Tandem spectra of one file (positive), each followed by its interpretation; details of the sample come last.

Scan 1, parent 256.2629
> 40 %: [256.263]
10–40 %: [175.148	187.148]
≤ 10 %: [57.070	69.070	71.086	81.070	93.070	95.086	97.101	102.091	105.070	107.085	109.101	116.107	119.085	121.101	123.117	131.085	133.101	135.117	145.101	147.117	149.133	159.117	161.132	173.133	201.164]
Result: Composition C16H34NO+; not identified further. RT = 5.6 min

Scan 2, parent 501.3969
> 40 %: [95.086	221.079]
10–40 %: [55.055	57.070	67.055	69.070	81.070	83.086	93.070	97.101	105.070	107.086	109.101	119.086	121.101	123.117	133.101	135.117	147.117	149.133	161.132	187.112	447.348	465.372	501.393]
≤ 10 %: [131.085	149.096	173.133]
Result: Small ions: 173.133 C13H17+, 161.132 C12H17+, 149.133 C11H17+, 147.117 C11H15+, 131.085 C10H11+, 123.117 C9H15+, 119.086 C9H11+, 109.101 C8H13+, 107.086 C8H11+, 105.070 C8H9+, 97.101 C7H13+, 95.086 C7H11+, 93.070 C7H9+, 83.086 C6H11+, 81.070 C6H9+, 69.070 C5H9+, 67.055 C5H7+, 57.070 C4H9+, 55.055 C4H7+. Formula: undetermined. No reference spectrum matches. RT = 5.6 min

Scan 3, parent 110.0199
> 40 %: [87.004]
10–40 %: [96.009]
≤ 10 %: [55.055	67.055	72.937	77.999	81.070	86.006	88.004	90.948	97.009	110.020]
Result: Likely magnesium adduct ion: MgC2H4N3O+. A better scan would help confirm this. (p = 0.90). RT = 5.6 min

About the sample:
Species: Homo sapiens
Acquired on: Q Exactive
Preparation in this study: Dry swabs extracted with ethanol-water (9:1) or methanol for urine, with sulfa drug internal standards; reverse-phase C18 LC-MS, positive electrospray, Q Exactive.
This injection: extract: ethanol-water (9:1); material: feces; clinical group: healthy; method: C18 positive ESI, Q Exactive
Title: Amerindians UrbanizationGradient
Accession: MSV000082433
